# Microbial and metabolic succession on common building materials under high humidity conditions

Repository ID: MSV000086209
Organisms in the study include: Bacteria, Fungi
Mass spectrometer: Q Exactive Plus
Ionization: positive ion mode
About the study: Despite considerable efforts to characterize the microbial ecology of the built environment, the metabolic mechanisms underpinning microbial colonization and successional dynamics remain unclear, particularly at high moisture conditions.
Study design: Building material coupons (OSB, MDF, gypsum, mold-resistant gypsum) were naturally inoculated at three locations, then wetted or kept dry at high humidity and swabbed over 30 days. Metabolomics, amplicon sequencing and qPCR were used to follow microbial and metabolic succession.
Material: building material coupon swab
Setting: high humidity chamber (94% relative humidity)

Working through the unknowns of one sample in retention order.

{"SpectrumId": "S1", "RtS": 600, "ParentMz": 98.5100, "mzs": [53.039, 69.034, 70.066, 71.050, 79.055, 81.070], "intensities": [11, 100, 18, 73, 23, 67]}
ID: Formula: undetermined. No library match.

{"SpectrumId": "S2", "ChargeState": "1+", "RtS": 601, "ParentMz": 433.3509, "mzs": [57.071, 67.055, 69.070, 81.070, 83.086, 93.070, 95.086, 97.101, 105.070, 107.086, 109.101, 121.101, 123.117, 135.116, 147.116, 149.132, 163.148, 167.143, 343.298, 361.308, 362.313, 379.320], "intensities": [43, 55, 19, 100, 20, 35, 75, 20, 21, 30, 53, 61, 21, 44, 19, 43, 26, 17, 24, 93, 18, 30], "ion": ["C4H9+", "C5H7+", "C5H9+", "C6H9+", "C6H11+", "C7H9+", "C7H11+", "C7H13+", "C8H9+", "C8H11+", "C8H13+", "C9H13+", "C9H15+", "C10H15+", "C11H15+", "C11H17+", "C12H19+", "C11H19O+", "C24H39O+ (loss of H10O5)", "C24H41O2+ (loss of H8O4)", "", "C24H43O3+ (loss of 3 H2O)"]}
ID: C24H49O6+; most likely C24H48O6 as [M+H]+. No structure assigned. Confidence 0.76.
Structure candidates for C24H48O6 [M+H]+, most likely first: CCCCCCCC(O)C(O)CCC(O)C(O)CCCCCCCCCCC(=O)O (in silico): 6%; Tetrasclerol F, CCCCCCCCCC(O)C(O)CCC(O)C(O)CCCCCCCCC(=O)O: 4%; other: 90%

{"SpectrumId": "S3", "ChargeState": "1+", "RtS": 604, "ParentMz": 247.1680, "mzs": [90.029, 90.083, 113.944, 114.091, 124.087, 135.044, 163.076, 247.169], "intensities": [5, 4, 4, 9, 19, 77, 5, 100], "ion": ["", "", "", "", "", "C8H7O2+", "C10H11O2+ (loss of C6H12)", "precursor"]}
ID: C16H23O2+; most likely C16H22O2 as [M+H]+. No structure assigned. Confidence 0.72.

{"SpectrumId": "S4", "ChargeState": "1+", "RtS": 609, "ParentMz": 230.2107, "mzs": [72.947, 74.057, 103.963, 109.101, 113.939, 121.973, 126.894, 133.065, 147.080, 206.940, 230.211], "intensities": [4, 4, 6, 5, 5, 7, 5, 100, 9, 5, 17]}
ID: Best ion formula, uncertain: C13H28NO2+. Some main peaks are unassigned, so the spectrum may be mixed.

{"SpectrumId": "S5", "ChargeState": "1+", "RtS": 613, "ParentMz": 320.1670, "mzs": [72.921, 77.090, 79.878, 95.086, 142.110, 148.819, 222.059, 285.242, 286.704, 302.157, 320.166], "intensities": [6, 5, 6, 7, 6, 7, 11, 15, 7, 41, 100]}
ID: Neutral losses: H2O to 302.157. Small ions: 95.086 C7H11+. Formula: undetermined. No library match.

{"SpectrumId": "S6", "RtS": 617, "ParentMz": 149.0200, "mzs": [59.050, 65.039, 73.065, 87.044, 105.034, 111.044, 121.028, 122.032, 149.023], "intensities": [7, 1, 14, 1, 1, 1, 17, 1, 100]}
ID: The ion is C8H5O3+.

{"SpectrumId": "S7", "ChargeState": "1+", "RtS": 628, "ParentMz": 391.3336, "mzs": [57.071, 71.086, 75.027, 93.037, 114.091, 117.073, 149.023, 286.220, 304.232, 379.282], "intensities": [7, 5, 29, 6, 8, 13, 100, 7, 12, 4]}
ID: Small ions: 114.091 C6H12NO+, 71.086 C5H11+, 57.071 C4H9+. Formula: undetermined. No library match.

{"SpectrumId": "S8", "ChargeState": "1+", "RtS": 642, "ParentMz": 233.1890, "mzs": [95.085, 111.044, 121.065, 173.081, 217.108, 229.251], "intensities": [4, 7, 100, 10, 19, 4], "ion": ["C7H11+", "", "C8H9O+", "", "", ""]}
ID: Best ion formula, uncertain: C16H25O+. Confidence 0.78.
